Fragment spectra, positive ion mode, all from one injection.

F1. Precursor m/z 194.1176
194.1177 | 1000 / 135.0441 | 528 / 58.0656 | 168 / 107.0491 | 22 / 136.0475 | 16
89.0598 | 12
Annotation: Tentatively (4-carboxyphenyl)methyl-trimethylazanium, C[N+](C)(C)Cc1ccc(C(=O)O)cc1 (C11H16NO2, [M]+). Estimated probability 0.58. It comes off at 320 s.
Assigned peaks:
58.0656 = C3H8N+
107.0491 = C7H7O+
135.0441 = C8H7O2+
194.1177 = C11H16NO2+ precursor
Candidates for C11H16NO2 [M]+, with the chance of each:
(4-carboxyphenyl)methyl-trimethylazanium, C[N+](C)(C)Cc1ccc(C(=O)O)cc1 58%
(3-carboxyphenyl)methyl-trimethylazanium, C[N+](C)(C)Cc1cccc(C(=O)O)c1 6%
none of these 36%

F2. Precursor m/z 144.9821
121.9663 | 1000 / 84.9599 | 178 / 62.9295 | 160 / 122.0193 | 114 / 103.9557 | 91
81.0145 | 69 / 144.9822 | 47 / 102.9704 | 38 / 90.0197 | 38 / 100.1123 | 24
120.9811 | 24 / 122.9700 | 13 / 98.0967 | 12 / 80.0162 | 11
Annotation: Reads as inorganic or metal-containing ion. Estimated probability 0.80. It comes off at 322 s.

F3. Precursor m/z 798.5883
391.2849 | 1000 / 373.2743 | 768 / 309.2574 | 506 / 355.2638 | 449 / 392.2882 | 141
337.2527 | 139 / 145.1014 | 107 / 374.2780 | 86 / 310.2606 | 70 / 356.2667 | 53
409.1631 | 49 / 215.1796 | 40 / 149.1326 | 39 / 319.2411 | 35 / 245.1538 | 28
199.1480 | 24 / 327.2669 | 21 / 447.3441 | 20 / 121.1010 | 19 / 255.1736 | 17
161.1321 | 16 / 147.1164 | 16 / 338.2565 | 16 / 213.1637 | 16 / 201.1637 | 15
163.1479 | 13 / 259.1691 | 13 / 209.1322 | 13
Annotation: [2M+NH4]+ of C24H38O4; probably 12-Ketolithocholic acid, CC(CCC(=O)O)C1CCC2C3CCC4CC(O)CCC4(C)C3CC(=O)C12C or a near isomer. Class: Steroids and steroid derivatives. This ion alone may not settle the call. Estimated probability 0.77. It comes off at 324 s.
Assigned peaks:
145.1014 = C11H13+
215.1796 = C16H23+
309.2574 = C23H33+
337.2527 = C24H33O+
355.2638 = C24H35O2+
373.2743 = C24H37O3+
391.2849 = C24H39O4+
409.1631 = C24H25O6+

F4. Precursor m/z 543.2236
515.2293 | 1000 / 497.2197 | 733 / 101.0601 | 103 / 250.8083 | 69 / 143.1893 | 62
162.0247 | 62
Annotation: Neutral losses: CO to 515.2293, CH2O2 to 497.2197. Candidate ion formulas, none certain: C29H35O10+ 0.66; C30H31N4O6+ 0.09. Top candidate: [M+H]+ of C29H34O10. Assuming C29H35O10+: fragment formulas: 515.2293 C28H35O9+, 497.2197 C28H33O8+, 101.0601 C5H9O2+. It comes off at 324 s.

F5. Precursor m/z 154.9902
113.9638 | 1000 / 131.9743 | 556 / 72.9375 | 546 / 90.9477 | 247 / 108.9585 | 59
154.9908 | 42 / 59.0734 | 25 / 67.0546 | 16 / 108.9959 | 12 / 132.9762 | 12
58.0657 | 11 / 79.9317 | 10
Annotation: Reads as inorganic or metal-containing ion. Estimated probability 0.80. It comes off at 325 s.

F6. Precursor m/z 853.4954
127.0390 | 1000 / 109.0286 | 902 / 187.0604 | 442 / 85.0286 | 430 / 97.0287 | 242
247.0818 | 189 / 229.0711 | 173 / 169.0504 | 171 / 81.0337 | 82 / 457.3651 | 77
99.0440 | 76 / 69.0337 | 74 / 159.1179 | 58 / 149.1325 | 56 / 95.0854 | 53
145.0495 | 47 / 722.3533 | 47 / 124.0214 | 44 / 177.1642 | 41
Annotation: Ion C45H73O15+, likely [M+H]+ of C45H72O15; structure open. Class: Steroids and steroid derivatives. Estimated probability 0.85. It comes off at 326 s.
Assigned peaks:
69.0337 = C4H5O+
81.0337 = C5H5O+
85.0286 = C4H5O2+
95.0854 = C7H11+
97.0287 = C5H5O2+
99.0440 = C5H7O2+
109.0286 = C6H5O2+
127.0390 = C6H7O3+
145.0495 = C6H9O4+
149.1325 = C11H17+
159.1179 = C12H15+
169.0504 = C8H9O4+
177.1642 = C13H21+
187.0604 = C8H11O5+
229.0711 = C10H13O6+
247.0818 = C10H15O7+

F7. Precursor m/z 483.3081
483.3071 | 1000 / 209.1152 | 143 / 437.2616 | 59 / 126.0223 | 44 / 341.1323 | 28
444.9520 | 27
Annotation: The ion is C28H44NaO5+. A better scan would help confirm this. It comes off at 327 s.

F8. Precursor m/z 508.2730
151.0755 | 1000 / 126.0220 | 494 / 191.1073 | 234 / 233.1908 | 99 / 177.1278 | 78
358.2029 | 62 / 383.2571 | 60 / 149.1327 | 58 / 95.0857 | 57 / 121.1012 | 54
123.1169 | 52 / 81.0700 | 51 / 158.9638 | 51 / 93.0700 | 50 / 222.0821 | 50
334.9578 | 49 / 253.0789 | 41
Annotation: Ion C27H42NO6S+, likely [M+H]+ of C27H41NO6S; structure open. Class: Prenol lipids. Estimated probability 0.87. It comes off at 328 s.
Assigned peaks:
81.0700 = C6H9+
93.0700 = C7H9+
95.0857 = C7H11+
121.1012 = C9H13+
123.1169 = C9H15+
126.0220 = C2H8NO3S+
149.1327 = C11H17+
151.0755 = C9H11O2+
177.1278 = C12H17O+
191.1073 = C12H15O2+
233.1908 = C16H25O+
358.2029 = C21H28NO4+
383.2571 = C25H35O3+
Candidates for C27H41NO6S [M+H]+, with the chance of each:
CC(=CCCC1(C)CCc2cc(O)c(C)c(C)c2O1)CCC=C(C)CCC(=O)NCCS(=O)(=O)O (in silico) 21%
none of these 79%

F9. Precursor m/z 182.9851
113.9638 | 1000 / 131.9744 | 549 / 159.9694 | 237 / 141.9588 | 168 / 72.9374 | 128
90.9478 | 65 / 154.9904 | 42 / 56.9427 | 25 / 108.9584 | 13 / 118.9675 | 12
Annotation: Reads as inorganic or metal-containing ion. Estimated probability 0.80. It comes off at 328 s.

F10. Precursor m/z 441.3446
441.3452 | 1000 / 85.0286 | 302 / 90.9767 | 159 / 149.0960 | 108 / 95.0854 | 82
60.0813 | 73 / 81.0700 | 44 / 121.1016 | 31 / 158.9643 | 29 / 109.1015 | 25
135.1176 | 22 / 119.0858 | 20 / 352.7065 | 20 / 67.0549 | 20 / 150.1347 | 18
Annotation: Tentative composition C26H46N2NaO2+. This ion alone may not settle the call. Estimated probability 0.54. It comes off at 330 s.
Assigned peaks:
60.0813 = C3H10N+
67.0549 = C5H7+
81.0700 = C6H9+
85.0286 = C4H5O2+
95.0854 = C7H11+
109.1015 = C8H13+
119.0858 = C9H11+
121.1016 = C9H13+
135.1176 = C10H15+
149.0960 = C10H13O+
441.3452 = C26H46N2NaO2+ precursor

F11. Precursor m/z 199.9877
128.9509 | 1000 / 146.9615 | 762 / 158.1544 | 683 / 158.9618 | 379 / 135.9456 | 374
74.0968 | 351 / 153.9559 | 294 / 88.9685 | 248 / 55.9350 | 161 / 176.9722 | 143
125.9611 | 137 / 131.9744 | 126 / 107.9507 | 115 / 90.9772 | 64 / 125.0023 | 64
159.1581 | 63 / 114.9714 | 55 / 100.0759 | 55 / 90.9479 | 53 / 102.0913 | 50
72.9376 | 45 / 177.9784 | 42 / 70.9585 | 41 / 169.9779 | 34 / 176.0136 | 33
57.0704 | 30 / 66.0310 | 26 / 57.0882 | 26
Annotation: Likely iron adduct ion: FeC5H8N2O3+. Estimated probability 0.93. It comes off at 330 s.

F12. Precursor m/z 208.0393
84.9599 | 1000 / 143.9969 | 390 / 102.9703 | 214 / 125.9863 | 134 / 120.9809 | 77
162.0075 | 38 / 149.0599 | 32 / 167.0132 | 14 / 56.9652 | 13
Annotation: Likely calcium adduct ion: CaC7H10N3O2+. Estimated probability 0.80. It comes off at 332 s.

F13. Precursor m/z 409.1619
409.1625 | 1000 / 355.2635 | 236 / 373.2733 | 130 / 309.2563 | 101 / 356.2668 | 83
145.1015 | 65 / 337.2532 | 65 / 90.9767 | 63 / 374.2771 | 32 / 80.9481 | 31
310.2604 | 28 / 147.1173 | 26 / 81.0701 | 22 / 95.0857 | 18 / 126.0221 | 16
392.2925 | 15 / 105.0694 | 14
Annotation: The ion is C22H26NaO6+. This ion alone may not settle the call. It comes off at 334 s.

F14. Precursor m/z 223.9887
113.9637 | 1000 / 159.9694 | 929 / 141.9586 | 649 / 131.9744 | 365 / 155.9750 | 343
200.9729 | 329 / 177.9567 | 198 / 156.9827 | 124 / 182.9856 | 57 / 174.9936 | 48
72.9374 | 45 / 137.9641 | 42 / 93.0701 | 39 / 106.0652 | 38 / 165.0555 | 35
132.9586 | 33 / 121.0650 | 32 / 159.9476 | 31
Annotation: Reads as inorganic or metal-containing ion. Estimated probability 0.80. It comes off at 334 s.

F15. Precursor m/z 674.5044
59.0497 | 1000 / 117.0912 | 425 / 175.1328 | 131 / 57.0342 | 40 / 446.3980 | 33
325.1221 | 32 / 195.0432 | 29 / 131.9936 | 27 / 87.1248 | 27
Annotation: Likely PPG (11), CC(O)COC(C)COC(C)COC(C)COC(C)COC(C)COC(C)COC(C)COC(C)COC(C)COC(C)CO (C33H68O12, [M+NH4]+). Estimated probability 0.81. It comes off at 335 s.
Assigned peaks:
57.0342 = C3H5O+
59.0497 = C3H7O+
117.0912 = C6H13O2+
175.1328 = C9H19O3+
Candidates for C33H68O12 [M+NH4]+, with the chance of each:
PPG (11), CC(O)COC(C)COC(C)COC(C)COC(C)COC(C)COC(C)COC(C)COC(C)COC(C)COC(C)CO 81%
none of these 19%

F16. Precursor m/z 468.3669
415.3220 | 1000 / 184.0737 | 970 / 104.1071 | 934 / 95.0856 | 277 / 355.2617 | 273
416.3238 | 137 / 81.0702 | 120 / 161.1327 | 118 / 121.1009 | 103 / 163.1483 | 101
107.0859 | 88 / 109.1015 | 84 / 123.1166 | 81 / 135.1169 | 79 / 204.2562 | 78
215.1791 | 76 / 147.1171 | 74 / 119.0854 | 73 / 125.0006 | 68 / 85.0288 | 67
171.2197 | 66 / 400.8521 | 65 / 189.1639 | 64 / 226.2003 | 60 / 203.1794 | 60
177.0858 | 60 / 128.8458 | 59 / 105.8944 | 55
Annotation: Fragments with one fitting formula: 163.1483 C12H19+, 161.1327 C12H17+, 147.1171 C11H15+, 135.1169 C10H15+, 123.1166 C9H15+, 121.1009 C9H13+, 119.0854 C9H11+, 109.1015 C8H13+, 107.0859 C8H11+, 104.1071 C5H14NO+, 95.0856 C7H11+, 85.0288 C4H5O2+, 81.0702 C6H9+. It comes off at 339 s.

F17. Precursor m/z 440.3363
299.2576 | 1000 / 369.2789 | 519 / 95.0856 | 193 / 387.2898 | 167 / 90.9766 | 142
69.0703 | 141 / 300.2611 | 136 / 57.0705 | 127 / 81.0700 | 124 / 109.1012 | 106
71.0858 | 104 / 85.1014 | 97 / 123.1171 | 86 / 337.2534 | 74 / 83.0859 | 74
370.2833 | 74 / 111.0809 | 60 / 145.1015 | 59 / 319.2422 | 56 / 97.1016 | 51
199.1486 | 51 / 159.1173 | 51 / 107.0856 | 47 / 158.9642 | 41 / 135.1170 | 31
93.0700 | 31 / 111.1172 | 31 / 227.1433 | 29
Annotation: [M+NH4]+ of C25H42O5; probably Cholic Acid, Methyl Ester, COC(=O)CCC(C)C1CCC2C3C(O)CC4CC(O)CCC4(C)C3CC(O)C12C or a near isomer. Class: Steroids and steroid derivatives. Estimated probability 0.78. It comes off at 339 s.
Assigned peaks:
57.0705 = C4H9+
69.0703 = C5H9+
71.0858 = C5H11+
81.0700 = C6H9+
83.0859 = C6H11+
85.1014 = C6H13+
95.0856 = C7H11+
97.1016 = C7H13+
107.0856 = C8H11+
109.1012 = C8H13+
111.0809 = C7H11O+
123.1171 = C9H15+
145.1015 = C11H13+
159.1173 = C12H15+
199.1486 = C15H19+
299.2576 = C18H35O3+
337.2534 = C24H33O+
369.2789 = C25H37O2+
387.2898 = C25H39O3+
Candidates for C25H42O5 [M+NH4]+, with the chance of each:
Cholic Acid, Methyl Ester, COC(=O)CCC(C)C1CCC2C3C(O)CC4CC(O)CCC4(C)C3CC(O)C12C 18%
CC(CC(C)C1CCC2C3C(O)CC4CC(O)CCC4(C)C3CC(O)C12C)C(=O)O 7%
7-Methyl-cholic acid, CC(CCC(=O)O)C1CCC2C3C(CC(O)C12C)C1(C)CCC(O)CC1CC3(C)O 7%
CC(CCC(=O)O)C1CCC2C3C(O)CC4CC(O)CC(C)C4(C)C3CC(O)C12C 3%
none of these 65%

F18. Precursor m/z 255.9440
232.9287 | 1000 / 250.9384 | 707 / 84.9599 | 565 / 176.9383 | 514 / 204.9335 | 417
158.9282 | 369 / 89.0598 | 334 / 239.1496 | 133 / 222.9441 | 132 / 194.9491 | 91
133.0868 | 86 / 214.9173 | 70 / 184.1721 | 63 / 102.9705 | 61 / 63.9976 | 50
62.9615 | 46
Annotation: Reads as inorganic or metal-containing ion. Estimated probability 0.80. It comes off at 341 s.

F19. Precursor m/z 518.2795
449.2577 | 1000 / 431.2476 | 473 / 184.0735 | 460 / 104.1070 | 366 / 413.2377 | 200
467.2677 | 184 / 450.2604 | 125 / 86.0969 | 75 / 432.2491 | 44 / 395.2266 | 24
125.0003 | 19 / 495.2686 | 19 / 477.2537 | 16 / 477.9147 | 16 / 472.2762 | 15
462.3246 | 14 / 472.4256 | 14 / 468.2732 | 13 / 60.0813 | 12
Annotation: Fragments with one fitting formula: 104.1070 C5H14NO+, 86.0969 C5H12N+. Candidate ion formulas, none certain: C25H44NO8S+ 0.14. It comes off at 342 s.
